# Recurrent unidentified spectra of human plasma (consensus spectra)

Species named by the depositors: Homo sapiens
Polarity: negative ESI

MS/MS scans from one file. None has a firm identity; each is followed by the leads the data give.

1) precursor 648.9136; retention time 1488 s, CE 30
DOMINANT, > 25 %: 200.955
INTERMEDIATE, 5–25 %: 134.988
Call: Reads as inorganic or metal-containing ion. (p = 0.80)

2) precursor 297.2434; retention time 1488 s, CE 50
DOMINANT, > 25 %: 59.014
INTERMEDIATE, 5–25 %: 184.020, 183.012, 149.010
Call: Ion formula probably C18H33O3-. (p = 0.62).
Annotated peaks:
59.014 C2H3O2-

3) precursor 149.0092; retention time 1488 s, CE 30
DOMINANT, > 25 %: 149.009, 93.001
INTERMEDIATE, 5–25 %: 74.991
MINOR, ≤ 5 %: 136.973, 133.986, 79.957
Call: Ion formula probably C4H5O6-. This scan alone may not settle the call.

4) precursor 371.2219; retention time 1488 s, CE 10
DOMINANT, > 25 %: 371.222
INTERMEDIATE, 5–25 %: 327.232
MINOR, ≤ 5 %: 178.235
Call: Ion formula C23H31O4-; adduct and structure open. This scan alone may not settle the call. (p = 0.90).
Annotated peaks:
327.232 C22H31O2-
371.222 precursor

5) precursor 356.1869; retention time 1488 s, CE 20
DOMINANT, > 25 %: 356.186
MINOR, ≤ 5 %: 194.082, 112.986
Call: Ion formula C21H26NO4-; adduct and structure open. This scan alone may not settle the call.

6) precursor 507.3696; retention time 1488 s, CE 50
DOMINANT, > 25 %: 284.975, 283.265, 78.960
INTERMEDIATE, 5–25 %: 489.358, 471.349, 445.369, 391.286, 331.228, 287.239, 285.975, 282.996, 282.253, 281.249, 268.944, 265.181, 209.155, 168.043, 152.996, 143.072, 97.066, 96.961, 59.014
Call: Ion formula C30H51O6-; adduct and structure open.

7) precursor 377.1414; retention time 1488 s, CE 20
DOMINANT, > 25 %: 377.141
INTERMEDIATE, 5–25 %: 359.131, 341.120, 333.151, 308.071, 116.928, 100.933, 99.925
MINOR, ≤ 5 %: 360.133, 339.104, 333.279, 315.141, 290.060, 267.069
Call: Neutral losses: H2O to 359.131, 2 H2O to 341.120, CO2 to 333.151.

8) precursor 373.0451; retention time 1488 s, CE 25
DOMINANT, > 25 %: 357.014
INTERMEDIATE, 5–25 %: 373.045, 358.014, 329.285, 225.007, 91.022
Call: Formula candidates: C15H18ClN2O3S2- (score 0.27, explains 69%).

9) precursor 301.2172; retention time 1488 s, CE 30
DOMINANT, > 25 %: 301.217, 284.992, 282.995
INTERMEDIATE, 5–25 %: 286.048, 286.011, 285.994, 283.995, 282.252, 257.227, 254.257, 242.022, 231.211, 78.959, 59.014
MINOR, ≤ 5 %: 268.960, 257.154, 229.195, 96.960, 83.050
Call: Likely formula C20H30O2 ([M-H]-, ion C20H29O2-).

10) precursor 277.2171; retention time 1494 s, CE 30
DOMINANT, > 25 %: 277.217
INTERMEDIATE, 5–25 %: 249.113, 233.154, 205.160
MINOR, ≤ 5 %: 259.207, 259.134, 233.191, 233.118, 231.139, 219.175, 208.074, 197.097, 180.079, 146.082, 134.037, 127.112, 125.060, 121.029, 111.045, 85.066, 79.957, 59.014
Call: Likely formula C18H30O2 ([M-H]-, ion C18H29O2-). (p = 0.90).
Annotated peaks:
59.014 C2H3O2-
85.066 C5H9O-
111.045 C6H7O2-
121.029 C7H5O2-
125.060 C7H9O2-
127.112 C8H15O-
205.160 C14H21O-
219.175 C15H23O-
233.154 C15H21O2-
233.191 C16H25O-
259.207 C18H27O-
277.217 precursor

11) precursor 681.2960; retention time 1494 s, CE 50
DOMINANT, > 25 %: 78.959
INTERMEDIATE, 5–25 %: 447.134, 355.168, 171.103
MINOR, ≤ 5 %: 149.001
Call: Low-mass fragments fit 171.103 C9H15O3-. Formula candidates: C41H46O7P- (score 0.10, explains 96%).

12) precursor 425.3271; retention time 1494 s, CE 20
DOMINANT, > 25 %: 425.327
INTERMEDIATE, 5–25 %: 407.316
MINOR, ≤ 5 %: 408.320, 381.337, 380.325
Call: Likely formula C25H46O5 ([M-H]-, ion C25H45O5-). (p = 0.75).
Annotated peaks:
381.337 C24H45O3-
407.316 C25H43O4-
425.327 precursor

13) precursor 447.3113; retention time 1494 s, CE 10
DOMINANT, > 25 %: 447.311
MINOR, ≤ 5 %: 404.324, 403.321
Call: Ion formula probably C27H43O5-. This scan alone may not settle the call. (p = 0.79).
Annotated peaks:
403.321 C26H43O3-
447.311 precursor
Chance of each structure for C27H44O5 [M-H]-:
12% CC(=CCCC(C)C1CCC2C3C(O)CC4CC(O)CCC4(C)C3CC(O)C12C)C(=O)O
5% 7beta,12alpha-Dihydroxy-3-oxo-5beta-cholestan-26-oic acid, CC(CCCC(C)C1CCC2C3C(O)CC4CC(=O)CCC4(C)C3CC(O)C12C)C(=O)O
4% CC(CCC(=O)C(O)(CO)C(=O)O)C1CCC2C3CCC4CCCCC4(C)C3CCC12C
79% something else

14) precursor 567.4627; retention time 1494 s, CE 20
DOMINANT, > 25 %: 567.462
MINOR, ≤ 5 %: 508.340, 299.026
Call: Ion formula C34H63O6-; adduct and structure open. This scan alone may not settle the call.

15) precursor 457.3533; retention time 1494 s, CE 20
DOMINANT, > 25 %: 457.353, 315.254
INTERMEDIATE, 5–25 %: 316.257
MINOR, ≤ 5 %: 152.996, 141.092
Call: Likely formula C26H50O6 ([M-H]-, ion C26H49O6-). (p = 0.84).
Annotated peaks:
141.092 C8H13O2-
315.254 C18H35O4-
457.353 precursor

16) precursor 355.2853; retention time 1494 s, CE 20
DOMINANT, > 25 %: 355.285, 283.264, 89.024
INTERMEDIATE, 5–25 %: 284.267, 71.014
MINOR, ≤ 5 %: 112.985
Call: [M-H]- of C21H40O4; a weak lead is FAHFA 18:0/3:0, CCCCCCCCCCCCCCCCCC(=O)OC(C)C(=O)O or something close to it. Class: Fatty Acyls. (p = 0.58).
Annotated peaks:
71.014 C3H3O2-
89.024 C3H5O3-
283.264 C18H35O2-
355.285 precursor
Chance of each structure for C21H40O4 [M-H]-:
45% FAHFA 18:0/3:0, CCCCCCCCCCCCCCCCCC(=O)OC(C)C(=O)O
55% something else

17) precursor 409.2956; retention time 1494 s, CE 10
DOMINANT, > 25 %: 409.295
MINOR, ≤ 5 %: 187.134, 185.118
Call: Likely formula C24H42O5 ([M-H]-, ion C24H41O5-). This scan alone may not settle the call. (p = 0.88).
Annotated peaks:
185.118 C10H17O3-
187.134 C10H19O3-
409.295 precursor
Chance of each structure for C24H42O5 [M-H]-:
9% 3-(3-hydroxytetradec-2-enoyloxy)dec-2-enoic acid, CCCCCCCCCCCC(O)=CC(=O)OC(=CC(=O)O)CCCCCCC
5% CCCCCCCCC12CCCCC1(CCCCCCCC)C(=O)OOOC2=O
86% something else

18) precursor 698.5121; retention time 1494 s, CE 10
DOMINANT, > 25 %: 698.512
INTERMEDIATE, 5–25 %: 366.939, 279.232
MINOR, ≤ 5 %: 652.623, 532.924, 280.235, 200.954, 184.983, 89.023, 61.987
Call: Likely the lipid PE O-34:3 (C39H74NO7P, [M-H]-).

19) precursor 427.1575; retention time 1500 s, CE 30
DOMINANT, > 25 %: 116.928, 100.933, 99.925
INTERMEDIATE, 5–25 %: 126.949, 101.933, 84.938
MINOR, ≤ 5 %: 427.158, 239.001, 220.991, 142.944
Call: Probably not a sample metabolite as such: iron adduct ion, FeC15H35N2O6S-. (p = 0.59)

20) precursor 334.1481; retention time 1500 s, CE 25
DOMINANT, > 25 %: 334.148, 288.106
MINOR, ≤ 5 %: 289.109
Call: Ion formula probably C18H24NO3S-. (p = 0.57).
Annotated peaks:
288.106 C16H18NO2S-
334.148 precursor

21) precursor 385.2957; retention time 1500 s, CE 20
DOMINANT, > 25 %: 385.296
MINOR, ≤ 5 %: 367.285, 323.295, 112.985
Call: Ion formula C22H41O5-; adduct and structure open. (p = 0.91).
Annotated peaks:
323.295 C21H39O2-
367.285 C22H39O4-
385.296 precursor

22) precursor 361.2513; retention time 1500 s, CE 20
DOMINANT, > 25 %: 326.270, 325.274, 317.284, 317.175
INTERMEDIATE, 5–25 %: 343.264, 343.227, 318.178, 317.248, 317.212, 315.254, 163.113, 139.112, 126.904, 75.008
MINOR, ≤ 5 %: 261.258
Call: Neutral losses: HCl to 325.274. Low-mass fragments fit 163.113 C11H15O-, 75.008 C2H3O3-.
